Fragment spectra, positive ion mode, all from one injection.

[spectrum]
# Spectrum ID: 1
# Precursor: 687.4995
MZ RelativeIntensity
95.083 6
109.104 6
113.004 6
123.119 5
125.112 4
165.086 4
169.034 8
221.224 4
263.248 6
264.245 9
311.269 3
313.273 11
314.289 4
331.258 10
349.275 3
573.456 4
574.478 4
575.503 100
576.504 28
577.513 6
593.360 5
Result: [M+H]+ of C38H71O8P; a weak lead is CCCCCC=CCC=CCCCCCCCC(=O)OC(COC(=O)CCCCCCCCCCCCCCC)COP(=O)(O)OC or something close to it. Class: Glycerophospholipids. RT = 552 s.
Fragment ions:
m/z 313.273 C19H37O3+
m/z 123.119 C9H15+
Ranked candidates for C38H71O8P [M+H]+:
CCCCCC=CCC=CCCCCCCCC(=O)OC(COC(=O)CCCCCCCCCCCCCCC)COP(=O)(O)OC: 58%
CCCCCC=CCC=CCCCCCCCC(=O)OCC(COP(=O)(O)OC)OC(=O)CCCCCCCCCCCCCCC (in silico): 4%
something else: 38%

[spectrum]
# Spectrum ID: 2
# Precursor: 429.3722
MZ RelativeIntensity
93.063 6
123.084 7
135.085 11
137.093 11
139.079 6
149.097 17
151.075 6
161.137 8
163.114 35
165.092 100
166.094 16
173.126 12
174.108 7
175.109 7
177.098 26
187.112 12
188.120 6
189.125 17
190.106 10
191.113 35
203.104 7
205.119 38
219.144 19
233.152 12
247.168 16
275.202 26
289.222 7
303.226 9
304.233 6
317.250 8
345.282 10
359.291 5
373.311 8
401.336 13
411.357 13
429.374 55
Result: Composition C29H49O2+; not identified further. RT = 553 s

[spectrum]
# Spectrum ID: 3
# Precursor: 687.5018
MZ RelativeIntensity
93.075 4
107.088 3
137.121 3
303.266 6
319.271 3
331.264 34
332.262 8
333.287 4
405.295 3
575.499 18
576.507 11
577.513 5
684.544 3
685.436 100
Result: Ion formula probably C38H72O8P+. A better scan would help confirm this. RT = 557 s

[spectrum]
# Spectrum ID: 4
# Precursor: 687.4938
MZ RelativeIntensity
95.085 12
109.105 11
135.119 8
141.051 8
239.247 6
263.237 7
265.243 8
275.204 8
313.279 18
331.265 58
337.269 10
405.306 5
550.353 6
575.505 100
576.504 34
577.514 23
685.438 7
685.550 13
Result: [M+H]+ of C38H71O8P; a weak lead is CCCCCC=CCC=CCCCCCCCC(=O)OC(COC(=O)CCCCCCCCCCCCCCC)COP(=O)(O)OC or something close to it. Class: Glycerophospholipids. RT = 566 s.
Fragment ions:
m/z 405.306 C25H41O4+
m/z 331.265 C22H35O2+
m/z 275.204 C18H27O2+
m/z 263.237 C18H31O+
m/z 135.119 C10H15+
m/z 95.085 C7H11+
Ranked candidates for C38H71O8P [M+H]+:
CCCCCC=CCC=CCCCCCCCC(=O)OC(COC(=O)CCCCCCCCCCCCCCC)COP(=O)(O)OC: 56%
CCCCCC=CCC=CCCCCCCCC(=O)OCC(COP(=O)(O)OC)OC(=O)CCCCCCCCCCCCCCC (in silico): 4%
something else: 40%

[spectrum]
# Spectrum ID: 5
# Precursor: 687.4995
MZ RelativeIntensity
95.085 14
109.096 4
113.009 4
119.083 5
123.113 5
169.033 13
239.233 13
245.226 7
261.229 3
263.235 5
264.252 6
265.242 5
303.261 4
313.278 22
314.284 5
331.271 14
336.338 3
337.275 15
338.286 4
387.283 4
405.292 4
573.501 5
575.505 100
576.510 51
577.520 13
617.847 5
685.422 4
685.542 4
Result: [M+H]+ of C38H71O8P; a weak lead is CCCCCC=CCC=CCCCCCCCC(=O)OC(COC(=O)CCCCCCCCCCCCCCC)COP(=O)(O)OC or something close to it. RT = 573 s.
Fragment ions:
m/z 573.501 C34H70O4P+
m/z 337.275 C21H37O3+
m/z 313.278 C19H37O3+
m/z 245.226 C18H29+
m/z 95.085 C7H11+
Ranked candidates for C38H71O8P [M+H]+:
CCCCCC=CCC=CCCCCCCCC(=O)OC(COC(=O)CCCCCCCCCCCCCCC)COP(=O)(O)OC: 59%
CCCCCC=CCC=CCCCCCCCC(=O)OCC(COP(=O)(O)OC)OC(=O)CCCCCCCCCCCCCCC (in silico): 4%
something else: 37%

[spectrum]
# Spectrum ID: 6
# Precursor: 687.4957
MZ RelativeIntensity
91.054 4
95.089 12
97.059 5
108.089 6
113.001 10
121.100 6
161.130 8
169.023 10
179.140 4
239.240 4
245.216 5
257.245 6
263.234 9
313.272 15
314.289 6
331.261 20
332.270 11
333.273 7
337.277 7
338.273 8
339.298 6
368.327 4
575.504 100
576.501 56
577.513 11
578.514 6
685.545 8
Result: Ion C38H72O8P+, likely [M+H]+ of C38H71O8P; structure open. Class: Glycerophospholipids. RT = 590 s.
Fragment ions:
m/z 337.277 C21H37O3+
m/z 113.001 CH6O4P+
m/z 91.054 C7H7+
Ranked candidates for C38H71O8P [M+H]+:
CCCCCC=CCC=CCCCCCCCC(=O)OC(COC(=O)CCCCCCCCCCCCCCC)COP(=O)(O)OC: 30%
CCCCCCCC=CCCCCCCCC(=O)OCC(COP(=O)(O)OC)OC(=O)CCCCCCCC=CCCCCCCC: 6%
CCCCC=CCCCCCCCC(=O)OCC(COP(=O)(O)OC)OC(=O)CCCCCCCCCC=CCCCCCCCC: 5%
CCCCCCC=CCC=CCCCCCCCC(=O)OC(COC(=O)CCCCCCCCCCCCCC)COP(=O)(O)OC: 5%
CCCCCC=CCC=CCCCCCCCC(=O)OCC(COP(=O)(O)OC)OC(=O)CCCCCCCCCCCCCCC (in silico): 4%
something else: 50%

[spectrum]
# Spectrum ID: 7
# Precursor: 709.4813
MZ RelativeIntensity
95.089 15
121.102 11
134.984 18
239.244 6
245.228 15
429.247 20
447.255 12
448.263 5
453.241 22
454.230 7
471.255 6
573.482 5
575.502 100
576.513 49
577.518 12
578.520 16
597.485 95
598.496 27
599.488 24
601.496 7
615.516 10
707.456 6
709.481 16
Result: [M+Na]+ of C38H71O8P; a weak lead is CCCCCC=CCC=CCCCCCCCC(=O)OC(COC(=O)CCCCCCCCCCCCCCC)COP(=O)(O)OC or something close to it. Class: Glycerophospholipids. RT = 602 s.
Fragment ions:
m/z 709.481 precursor
m/z 453.241 C22H39NaO6P+
m/z 121.102 C9H13+
Ranked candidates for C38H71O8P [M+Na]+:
CCCCCC=CCC=CCCCCCCCC(=O)OC(COC(=O)CCCCCCCCCCCCCCC)COP(=O)(O)OC: 65%
CCCCCC=CCC=CCCCCCCCC(=O)OCC(COP(=O)(O)OC)OC(=O)CCCCCCCCCCCCCCC (in silico): 4%
CCCCC=CCCCCCCCC(=O)OCC(COP(=O)(O)OC)OC(=O)CCCCCCCCCC=CCCCCCCCC: 3%
something else: 28%

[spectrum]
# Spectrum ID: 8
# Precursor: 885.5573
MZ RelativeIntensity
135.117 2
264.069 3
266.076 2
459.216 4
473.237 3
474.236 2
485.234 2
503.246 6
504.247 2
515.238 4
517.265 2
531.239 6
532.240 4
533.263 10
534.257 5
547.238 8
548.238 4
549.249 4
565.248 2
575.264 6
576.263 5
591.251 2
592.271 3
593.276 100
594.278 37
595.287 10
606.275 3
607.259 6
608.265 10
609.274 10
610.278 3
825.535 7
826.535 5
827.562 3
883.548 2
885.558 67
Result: Ion formula probably C55H73N4O6+. Class: Tetrapyrroles and derivatives. RT = 621 s.
Fragment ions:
m/z 885.558 precursor
m/z 825.535 C53H69N4O4+ (C2H4O2 lost)
m/z 609.274 C35H37N4O6+
m/z 607.259 C35H35N4O6+
m/z 593.276 C35H37N4O5+
m/z 547.238 C33H31N4O4+
m/z 531.239 C33H31N4O3+

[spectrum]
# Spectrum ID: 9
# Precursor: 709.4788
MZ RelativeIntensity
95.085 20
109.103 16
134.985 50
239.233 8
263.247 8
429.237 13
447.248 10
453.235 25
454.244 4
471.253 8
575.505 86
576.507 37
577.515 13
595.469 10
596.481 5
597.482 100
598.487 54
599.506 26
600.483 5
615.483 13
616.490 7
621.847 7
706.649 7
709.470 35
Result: [M+Na]+ of C38H71O8P; probably CCCCCC=CCC=CCCCCCCCC(=O)OC(COC(=O)CCCCCCCCCCCCCCC)COP(=O)(O)OC or a near isomer. RT = 626 s.
Fragment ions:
m/z 599.506 C37H68NaO4+
m/z 447.248 C20H41NaO7P+
m/z 429.237 C20H39NaO6P+
m/z 134.985 C3H4O4P+
m/z 109.103 C8H13+
Ranked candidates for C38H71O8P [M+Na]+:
CCCCCC=CCC=CCCCCCCCC(=O)OC(COC(=O)CCCCCCCCCCCCCCC)COP(=O)(O)OC: 18%
CCCCC=CCC=CCCCCCCCC(=O)OC(COC(=O)CCCCCCCCCCCCCCCC)COP(=O)(O)OC: 12%
CCCCCCC=CCC=CCCCCCCCC(=O)OC(COC(=O)CCCCCCCCCCCCCC)COP(=O)(O)OC: 7%
CCCCCCC=CCC=CCCCCCCCCCC(=O)OC(COC(=O)CCCCCCCCCCCC)COP(=O)(O)OC: 6%
CCCCCC=CCC=CCCCCCCCCCC(=O)OC(COC(=O)CCCCCCCCCCCCC)COP(=O)(O)OC: 6%
something else: 51%

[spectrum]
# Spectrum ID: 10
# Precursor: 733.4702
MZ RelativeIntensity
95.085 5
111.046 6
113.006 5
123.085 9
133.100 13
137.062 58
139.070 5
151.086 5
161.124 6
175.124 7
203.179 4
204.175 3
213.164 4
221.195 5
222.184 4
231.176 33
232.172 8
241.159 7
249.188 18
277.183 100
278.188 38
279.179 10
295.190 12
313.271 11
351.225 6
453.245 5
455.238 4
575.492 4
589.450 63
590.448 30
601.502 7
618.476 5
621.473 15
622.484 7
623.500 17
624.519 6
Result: Ion formula probably C40H71NaO8P+. A better scan would help confirm this. RT = 649 s.
Fragment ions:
m/z 277.183 C17H25O3+
m/z 249.188 C16H25O2+
m/z 137.062 C8H9O2+
m/z 111.046 C6H7O2+
Ranked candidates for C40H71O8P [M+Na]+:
CCCCCC=CCC=CCCCCCCCC(=O)OCC(COP(=O)(O)OC)OC(=O)CCCCCCCC=CCC=CCCCCC: 25%
CCC=CCC=CCC=CCCCCCCCCCC(=O)OC(COC(=O)CCCCCCCC=CCCCCCC)COP(=O)(O)OC: 11%
CCC=CCC=CCC=CCC=CCCCCCCCCC(=O)OC(COC(=O)CCCCCCCCCCCCC)COP(=O)(O)OC: 4%
CCCCC=CCC=CCCCCCCCC(=O)OCC(COP(=O)(O)OC)OC(=O)CCCCCCCC=CCC=CCCCCCC: 3%
something else: 57%

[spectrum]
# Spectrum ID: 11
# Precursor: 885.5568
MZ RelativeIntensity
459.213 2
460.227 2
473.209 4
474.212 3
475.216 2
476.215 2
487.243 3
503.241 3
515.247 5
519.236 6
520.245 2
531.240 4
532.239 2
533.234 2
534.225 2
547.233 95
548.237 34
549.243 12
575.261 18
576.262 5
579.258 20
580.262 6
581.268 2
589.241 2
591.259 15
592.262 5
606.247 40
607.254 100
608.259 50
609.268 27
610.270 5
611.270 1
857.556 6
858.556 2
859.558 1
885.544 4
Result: Ion C55H73N4O6+, likely [M+H]+ of C55H72N4O6; structure open. Class: Tetrapyrroles and derivatives. RT = 653 s.
Fragment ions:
m/z 609.268 C35H37N4O6+
m/z 607.254 C35H35N4O6+
m/z 575.261 C36H35N2O5+
m/z 547.233 C33H31N4O4+
Ranked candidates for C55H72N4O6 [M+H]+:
C=CC1=C(C)C2=NC1=CC1=NC(=C(CC)C1=CO)C=c1[nH]c3c(c1C)C(=O)C(C(=O)OC)C=3C1=NC(=C2)C(C)C1CCC(=O)OCC=C(C)CCCC(C)CCCC(C)CCCC(C)C: 30%
C=CC1=C(C)C2=NC1=CC1=NC(=CC3=NC4=C(C5=NC(=C2)C(C)C5CCC(=O)OCC=C(C)CCCC(C)CCCC(C)CCCC(C)C)C(O)(C(=O)OC)C(=O)C4=C3C)C(CC)=C1C: 7%
C=CC1=C2C=C3N=C(C=c4[nH]c5c(c4C)C(=O)C(C(=O)OC)C=5C4=NC(=CC(=N2)C1=CO)C(C)C4CCC(=O)OCC=C(C)CCCC(C)CCCC(C)CCCC(C)C)C(CC)=C3C: 4%
something else: 59%

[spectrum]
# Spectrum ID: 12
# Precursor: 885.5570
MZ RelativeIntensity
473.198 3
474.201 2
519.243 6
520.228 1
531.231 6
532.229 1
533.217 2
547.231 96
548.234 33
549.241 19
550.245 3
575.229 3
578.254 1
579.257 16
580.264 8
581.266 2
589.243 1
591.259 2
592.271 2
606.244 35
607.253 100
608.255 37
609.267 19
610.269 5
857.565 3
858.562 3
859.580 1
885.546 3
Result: Ion C55H73N4O6+, likely [M+H]+ of C55H72N4O6; structure open. RT = 658 s.
Fragment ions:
m/z 607.253 C35H35N4O6+
m/z 579.257 C35H35N2O6+
m/z 549.241 C34H33N2O5+
m/z 547.231 C34H31N2O5+
m/z 519.243 C32H31N4O3+
Ranked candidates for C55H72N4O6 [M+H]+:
C=CC1=C(C)C2=NC1=CC1=NC(=C(CC)C1=CO)C=c1[nH]c3c(c1C)C(=O)C(C(=O)OC)C=3C1=NC(=C2)C(C)C1CCC(=O)OCC=C(C)CCCC(C)CCCC(C)CCCC(C)C: 30%
C=CC1=C(C)C2=NC1=CC1=NC(=CC3=NC4=C(C5=NC(=C2)C(C)C5CCC(=O)OCC=C(C)CCCC(C)CCCC(C)CCCC(C)C)C(O)(C(=O)OC)C(=O)C4=C3C)C(CC)=C1C: 7%
C=CC1=C2C=C3N=C(C=c4[nH]c5c(c4C)C(=O)C(C(=O)OC)C=5C4=NC(=CC(=N2)C1=CO)C(C)C4CCC(=O)OCC=C(C)CCCC(C)CCCC(C)CCCC(C)C)C(CC)=C3C: 4%
something else: 59%

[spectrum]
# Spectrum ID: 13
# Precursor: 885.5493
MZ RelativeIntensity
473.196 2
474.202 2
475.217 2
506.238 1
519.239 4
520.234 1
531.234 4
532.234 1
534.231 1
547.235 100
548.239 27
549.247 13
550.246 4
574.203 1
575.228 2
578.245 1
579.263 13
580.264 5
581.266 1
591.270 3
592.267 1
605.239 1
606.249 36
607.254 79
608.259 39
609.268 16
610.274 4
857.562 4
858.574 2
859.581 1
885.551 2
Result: Ion C55H73N4O6+, likely [M+H]+ of C55H72N4O6; structure open. Class: Tetrapyrroles and derivatives. RT = 661 s.
Fragment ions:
m/z 885.551 precursor
m/z 857.562 C54H73N4O5+ (CO lost)
m/z 609.268 C35H37N4O6+
m/z 607.254 C35H35N4O6+
m/z 579.263 C34H35N4O5+
m/z 547.235 C33H31N4O4+
m/z 531.234 C34H31N2O4+
m/z 519.239 C32H31N4O3+
Ranked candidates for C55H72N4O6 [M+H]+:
C=CC1=C(C)C2=NC1=CC1=NC(=C(CC)C1=CO)C=c1[nH]c3c(c1C)C(=O)C(C(=O)OC)C=3C1=NC(=C2)C(C)C1CCC(=O)OCC=C(C)CCCC(C)CCCC(C)CCCC(C)C: 30%
C=CC1=C(C)C2=NC1=CC1=NC(=CC3=NC4=C(C5=NC(=C2)C(C)C5CCC(=O)OCC=C(C)CCCC(C)CCCC(C)CCCC(C)C)C(O)(C(=O)OC)C(=O)C4=C3C)C(CC)=C1C: 7%
C=CC1=C2C=C3N=C(C=c4[nH]c5c(c4C)C(=O)C(C(=O)OC)C=5C4=NC(=CC(=N2)C1=CO)C(C)C4CCC(=O)OCC=C(C)CCCC(C)CCCC(C)CCCC(C)C)C(CC)=C3C: 4%
something else: 59%

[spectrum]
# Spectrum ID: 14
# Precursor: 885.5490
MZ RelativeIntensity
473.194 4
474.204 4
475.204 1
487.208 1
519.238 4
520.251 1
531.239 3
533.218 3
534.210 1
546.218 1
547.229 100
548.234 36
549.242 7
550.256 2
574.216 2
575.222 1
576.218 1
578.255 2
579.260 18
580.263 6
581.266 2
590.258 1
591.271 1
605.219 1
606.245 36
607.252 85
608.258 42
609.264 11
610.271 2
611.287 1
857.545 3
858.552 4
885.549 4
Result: Ion C55H73N4O6+, likely [M+H]+ of C55H72N4O6; structure open. Class: Tetrapyrroles and derivatives. RT = 664 s.
Fragment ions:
m/z 885.549 precursor
m/z 607.252 C35H35N4O6+
m/z 579.260 C34H35N4O5+
m/z 549.242 C34H33N2O5+
m/z 547.229 C34H31N2O5+
Ranked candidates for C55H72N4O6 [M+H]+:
C=CC1=C(C)C2=NC1=CC1=NC(=C(CC)C1=CO)C=c1[nH]c3c(c1C)C(=O)C(C(=O)OC)C=3C1=NC(=C2)C(C)C1CCC(=O)OCC=C(C)CCCC(C)CCCC(C)CCCC(C)C: 30%
C=CC1=C(C)C2=NC1=CC1=NC(=CC3=NC4=C(C5=NC(=C2)C(C)C5CCC(=O)OCC=C(C)CCCC(C)CCCC(C)CCCC(C)C)C(O)(C(=O)OC)C(=O)C4=C3C)C(CC)=C1C: 7%
C=CC1=C2C=C3N=C(C=c4[nH]c5c(c4C)C(=O)C(C(=O)OC)C=5C4=NC(=CC(=N2)C1=CO)C(C)C4CCC(=O)OCC=C(C)CCCC(C)CCCC(C)CCCC(C)C)C(CC)=C3C: 4%
something else: 59%

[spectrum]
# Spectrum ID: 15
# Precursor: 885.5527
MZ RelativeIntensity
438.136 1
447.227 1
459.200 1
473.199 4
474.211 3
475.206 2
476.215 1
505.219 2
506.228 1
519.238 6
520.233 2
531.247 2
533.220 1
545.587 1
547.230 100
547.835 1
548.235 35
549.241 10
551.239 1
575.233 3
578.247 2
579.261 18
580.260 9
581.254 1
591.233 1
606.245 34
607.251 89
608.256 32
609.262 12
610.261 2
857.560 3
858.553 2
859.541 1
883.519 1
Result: Ion C55H73N4O6+, likely [M+H]+ of C55H72N4O6; structure open. RT = 665 s.
Fragment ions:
m/z 579.261 C34H35N4O5+
m/z 549.241 C34H33N2O5+
m/z 547.230 C34H31N2O5+
m/z 519.238 C32H31N4O3+
Ranked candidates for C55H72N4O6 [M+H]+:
C=CC1=C(C)C2=NC1=CC1=NC(=C(CC)C1=CO)C=c1[nH]c3c(c1C)C(=O)C(C(=O)OC)C=3C1=NC(=C2)C(C)C1CCC(=O)OCC=C(C)CCCC(C)CCCC(C)CCCC(C)C: 30%
C=CC1=C(C)C2=NC1=CC1=NC(=CC3=NC4=C(C5=NC(=C2)C(C)C5CCC(=O)OCC=C(C)CCCC(C)CCCC(C)CCCC(C)C)C(O)(C(=O)OC)C(=O)C4=C3C)C(CC)=C1C: 7%
C=CC1=C2C=C3N=C(C=c4[nH]c5c(c4C)C(=O)C(C(=O)OC)C=5C4=NC(=CC(=N2)C1=CO)C(C)C4CCC(=O)OCC=C(C)CCCC(C)CCCC(C)CCCC(C)C)C(CC)=C3C: 4%
something else: 59%

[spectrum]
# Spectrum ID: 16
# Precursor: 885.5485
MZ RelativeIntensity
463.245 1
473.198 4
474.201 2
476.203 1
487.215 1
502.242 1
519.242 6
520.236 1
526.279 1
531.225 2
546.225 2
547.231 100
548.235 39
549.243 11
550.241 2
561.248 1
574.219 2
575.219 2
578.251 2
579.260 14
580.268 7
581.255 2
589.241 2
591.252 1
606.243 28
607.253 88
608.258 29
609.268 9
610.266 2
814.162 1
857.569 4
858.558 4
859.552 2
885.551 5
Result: Ion C55H73N4O6+, likely [M+H]+ of C55H72N4O6; structure open. Class: Tetrapyrroles and derivatives. RT = 667 s.
Fragment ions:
m/z 885.551 precursor
m/z 609.268 C35H37N4O6+
m/z 607.253 C35H35N4O6+
m/z 580.268 C36H38NO6+
m/z 579.260 C34H35N4O5+
m/z 549.243 C34H33N2O5+
m/z 519.242 C32H31N4O3+
Ranked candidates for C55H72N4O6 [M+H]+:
C=CC1=C(C)C2=NC1=CC1=NC(=C(CC)C1=CO)C=c1[nH]c3c(c1C)C(=O)C(C(=O)OC)C=3C1=NC(=C2)C(C)C1CCC(=O)OCC=C(C)CCCC(C)CCCC(C)CCCC(C)C: 30%
C=CC1=C(C)C2=NC1=CC1=NC(=CC3=NC4=C(C5=NC(=C2)C(C)C5CCC(=O)OCC=C(C)CCCC(C)CCCC(C)CCCC(C)C)C(O)(C(=O)OC)C(=O)C4=C3C)C(CC)=C1C: 7%
C=CC1=C2C=C3N=C(C=c4[nH]c5c(c4C)C(=O)C(C(=O)OC)C=5C4=NC(=CC(=N2)C1=CO)C(C)C4CCC(=O)OCC=C(C)CCCC(C)CCCC(C)CCCC(C)C)C(CC)=C3C: 4%
something else: 59%

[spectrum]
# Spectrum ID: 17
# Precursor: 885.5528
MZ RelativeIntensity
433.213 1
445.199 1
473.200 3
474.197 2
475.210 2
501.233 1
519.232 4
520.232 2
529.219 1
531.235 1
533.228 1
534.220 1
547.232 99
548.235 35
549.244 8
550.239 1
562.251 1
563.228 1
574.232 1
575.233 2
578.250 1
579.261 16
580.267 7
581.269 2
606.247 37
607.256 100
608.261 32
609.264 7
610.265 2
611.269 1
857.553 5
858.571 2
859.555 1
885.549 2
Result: Ion C55H73N4O6+, likely [M+H]+ of C55H72N4O6; structure open. Class: Tetrapyrroles and derivatives. RT = 672 s.
Fragment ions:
m/z 885.549 precursor
m/z 607.256 C35H35N4O6+
m/z 579.261 C34H35N4O5+
m/z 549.244 C34H33N2O5+
Ranked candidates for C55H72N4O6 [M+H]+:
C=CC1=C(C)C2=NC1=CC1=NC(=C(CC)C1=CO)C=c1[nH]c3c(c1C)C(=O)C(C(=O)OC)C=3C1=NC(=C2)C(C)C1CCC(=O)OCC=C(C)CCCC(C)CCCC(C)CCCC(C)C: 30%
C=CC1=C(C)C2=NC1=CC1=NC(=CC3=NC4=C(C5=NC(=C2)C(C)C5CCC(=O)OCC=C(C)CCCC(C)CCCC(C)CCCC(C)C)C(O)(C(=O)OC)C(=O)C4=C3C)C(CC)=C1C: 7%
C=CC1=C2C=C3N=C(C=c4[nH]c5c(c4C)C(=O)C(C(=O)OC)C=5C4=NC(=CC(=N2)C1=CO)C(C)C4CCC(=O)OCC=C(C)CCCC(C)CCCC(C)CCCC(C)C)C(CC)=C3C: 4%
something else: 59%

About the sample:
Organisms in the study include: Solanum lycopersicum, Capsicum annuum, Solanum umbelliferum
MS platform: micrOTOF-Q II
Material: leaf
Extract: ethyl acetate:methanol:water 2:2:1
Data set: 3D Nightshades MTQ
